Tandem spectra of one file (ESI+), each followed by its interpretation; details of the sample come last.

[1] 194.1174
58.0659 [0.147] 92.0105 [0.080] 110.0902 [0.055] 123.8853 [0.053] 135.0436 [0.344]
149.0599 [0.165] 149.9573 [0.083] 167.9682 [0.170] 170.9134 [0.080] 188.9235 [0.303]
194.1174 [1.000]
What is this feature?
Tentatively (4-carboxyphenyl)methyl-trimethylazanium, C[N+](C)(C)Cc1ccc(C(=O)O)cc1 (C11H16NO2, [M]+). It comes off at 1071 s.

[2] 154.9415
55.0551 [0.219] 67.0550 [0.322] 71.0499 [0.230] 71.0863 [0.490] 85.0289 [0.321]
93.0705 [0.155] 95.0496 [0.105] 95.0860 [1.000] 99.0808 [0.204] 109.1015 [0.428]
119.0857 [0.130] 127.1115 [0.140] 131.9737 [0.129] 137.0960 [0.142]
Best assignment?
No confident match or formula. It comes off at 1073 s.

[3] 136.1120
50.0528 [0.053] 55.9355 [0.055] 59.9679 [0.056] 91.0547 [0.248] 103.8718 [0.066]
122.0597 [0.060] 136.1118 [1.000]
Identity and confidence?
Ion formula probably C9H14N+. It comes off at 1076 s.

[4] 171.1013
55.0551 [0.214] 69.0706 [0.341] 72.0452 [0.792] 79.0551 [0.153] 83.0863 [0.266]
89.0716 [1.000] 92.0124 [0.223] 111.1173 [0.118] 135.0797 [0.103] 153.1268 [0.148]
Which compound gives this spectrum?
Composition C9H15O3+; not identified further. It comes off at 1077 s.

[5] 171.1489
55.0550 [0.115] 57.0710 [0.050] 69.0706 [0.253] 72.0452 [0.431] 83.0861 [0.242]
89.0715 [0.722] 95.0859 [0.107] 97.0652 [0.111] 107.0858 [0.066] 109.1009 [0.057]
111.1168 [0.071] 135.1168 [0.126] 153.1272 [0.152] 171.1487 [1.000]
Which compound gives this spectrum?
Tentatively 3-Cyclohexyl-1,1-dimethylurea, CN(C)C(=O)NC1CCCCC1 (C9H18N2O, [M+H]+). Estimated probability 0.60. It comes off at 1082 s.
Annotated peaks: m/z 55.0550 C4H7+; m/z 57.0710 C4H9+; m/z 69.0706 C5H9+; m/z 72.0452 C3H6NO+ loss of C6H13N; m/z 83.0861 C6H11+ loss of C3H8N2O; m/z 89.0715 C3H9N2O+ loss of C6H10; m/z 95.0859 C7H11+ loss of C2H8N2O; m/z 97.0652 C6H9O+ loss of C3H10N2; m/z 107.0858 C8H11+ loss of CH8N2O; m/z 109.1009 C8H13+ loss of CH6N2O; m/z 111.1168 C8H15+ loss of CH4N2O; m/z 171.1487 C9H19N2O+ (precursor)
Possible structures for C9H18N2O [M+H]+ (probability): 3-Cyclohexyl-1,1-dimethylurea, CN(C)C(=O)NC1CCCCC1: 0.60; not listed: 0.40

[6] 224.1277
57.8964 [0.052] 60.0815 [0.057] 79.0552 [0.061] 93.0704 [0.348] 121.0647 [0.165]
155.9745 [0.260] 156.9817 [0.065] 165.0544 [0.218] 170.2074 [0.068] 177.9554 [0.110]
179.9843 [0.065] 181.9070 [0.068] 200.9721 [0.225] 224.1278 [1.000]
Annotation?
Ion formula probably C12H18NO3+. It comes off at 1089 s.

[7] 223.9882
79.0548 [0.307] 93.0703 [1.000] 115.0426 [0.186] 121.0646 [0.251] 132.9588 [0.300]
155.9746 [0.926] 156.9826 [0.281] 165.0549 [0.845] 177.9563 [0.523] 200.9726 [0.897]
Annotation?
Reads as inorganic or metal-containing ion. A better scan would help confirm this. Estimated probability 0.78. It comes off at 1089 s.

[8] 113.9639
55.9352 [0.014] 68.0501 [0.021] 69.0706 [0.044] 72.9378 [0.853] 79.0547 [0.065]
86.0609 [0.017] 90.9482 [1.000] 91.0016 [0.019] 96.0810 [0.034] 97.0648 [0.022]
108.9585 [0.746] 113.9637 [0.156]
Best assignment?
Likely iron adduct ion: FeC2H4NO+. Estimated probability 0.97. It comes off at 1090 s.

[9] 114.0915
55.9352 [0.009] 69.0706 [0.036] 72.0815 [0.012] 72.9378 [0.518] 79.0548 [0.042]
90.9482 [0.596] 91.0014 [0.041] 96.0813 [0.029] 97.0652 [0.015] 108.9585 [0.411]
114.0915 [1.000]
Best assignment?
Ion formula probably C6H12NO+. Some main peaks are unassigned, so the spectrum may be mixed. It comes off at 1090 s.

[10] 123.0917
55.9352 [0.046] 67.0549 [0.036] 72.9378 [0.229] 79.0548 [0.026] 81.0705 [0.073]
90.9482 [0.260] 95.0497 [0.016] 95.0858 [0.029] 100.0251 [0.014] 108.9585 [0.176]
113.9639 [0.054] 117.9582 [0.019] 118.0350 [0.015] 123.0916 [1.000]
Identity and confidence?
Ion formula probably C7H11N2+. This spectrum alone may not be enough to confirm it. It comes off at 1093 s.

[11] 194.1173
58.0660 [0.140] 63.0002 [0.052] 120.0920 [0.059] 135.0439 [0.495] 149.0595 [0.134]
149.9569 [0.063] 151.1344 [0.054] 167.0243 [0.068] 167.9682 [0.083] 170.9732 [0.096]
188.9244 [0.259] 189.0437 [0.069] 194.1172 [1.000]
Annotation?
Composition C11H16NO2+; not identified further. It comes off at 1094 s.

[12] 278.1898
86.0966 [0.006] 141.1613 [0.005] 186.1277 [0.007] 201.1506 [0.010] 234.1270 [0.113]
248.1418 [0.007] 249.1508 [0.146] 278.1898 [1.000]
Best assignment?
Composition C20H24N+; not identified further. A better scan would help confirm this. It comes off at 1096 s.

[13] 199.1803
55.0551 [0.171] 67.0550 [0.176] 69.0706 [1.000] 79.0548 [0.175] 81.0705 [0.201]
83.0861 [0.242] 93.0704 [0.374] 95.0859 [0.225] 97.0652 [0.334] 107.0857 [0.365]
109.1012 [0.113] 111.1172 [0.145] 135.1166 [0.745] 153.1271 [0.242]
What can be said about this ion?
Ion C11H23N2O+, likely [M+H]+ of C11H22N2O; structure open. A better scan would help confirm this. Estimated probability 0.74. It comes off at 1097 s.
Annotated peaks: m/z 55.0551 C4H7+; m/z 67.0550 C5H7+; m/z 69.0706 C5H9+; m/z 79.0548 C6H7+; m/z 81.0705 C6H9+; m/z 83.0861 C6H11+; m/z 93.0704 C7H9+; m/z 95.0859 C7H11+; m/z 97.0652 C6H9O+; m/z 107.0857 C8H11+ loss of C3H12N2O; m/z 109.1012 C8H13+ loss of C3H10N2O; m/z 111.1172 C8H15+ loss of C3H8N2O; m/z 135.1166 C10H15+ loss of CH8N2O; m/z 153.1271 C10H17O+ loss of CH6N2

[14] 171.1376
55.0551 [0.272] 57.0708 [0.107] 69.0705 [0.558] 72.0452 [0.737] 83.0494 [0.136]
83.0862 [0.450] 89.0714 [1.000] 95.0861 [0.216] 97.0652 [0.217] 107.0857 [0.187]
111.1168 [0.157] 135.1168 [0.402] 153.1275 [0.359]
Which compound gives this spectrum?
Ion C10H19O2+, likely [M+H]+ of C10H18O2; structure open. Estimated probability 0.98. It comes off at 1098 s.
Annotated peaks: m/z 55.0551 C4H7+; m/z 57.0708 C4H9+; m/z 69.0705 C5H9+; m/z 83.0494 C5H7O+ loss of C5H12O; m/z 83.0862 C6H11+ loss of C4H8O2; m/z 95.0861 C7H11+ loss of C3H8O2; m/z 97.0652 C6H9O+ loss of C4H10O; m/z 107.0857 C8H11+ loss of C2H8O2; m/z 111.1168 C8H15+ loss of C2H4O2; m/z 135.1168 C10H15+ loss of 2 H2O; m/z 153.1275 C10H17O+ loss of H2O
Possible structures for C10H18O2 [M+H]+ (probability): 3-hexenyl butyrate, CCC=CCCOC(=O)CCC: 0.24; delta-Decalactone, CCCCCC1CCCC(=O)O1: 0.10; Citronellic acid, CC(C)=CCCC(C)CC(=O)O: 0.06; 3Z-Hexenyl isobutyrate, CCC=CCCOC(=O)C(C)C: 0.04; not listed: 0.56

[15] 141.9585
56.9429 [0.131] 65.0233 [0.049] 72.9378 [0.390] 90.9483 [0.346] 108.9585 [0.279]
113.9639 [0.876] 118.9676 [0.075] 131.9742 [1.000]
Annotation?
Reads as inorganic or metal-containing ion. Estimated probability 0.80. It comes off at 1101 s.

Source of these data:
Acquired on: Q Exactive
Sample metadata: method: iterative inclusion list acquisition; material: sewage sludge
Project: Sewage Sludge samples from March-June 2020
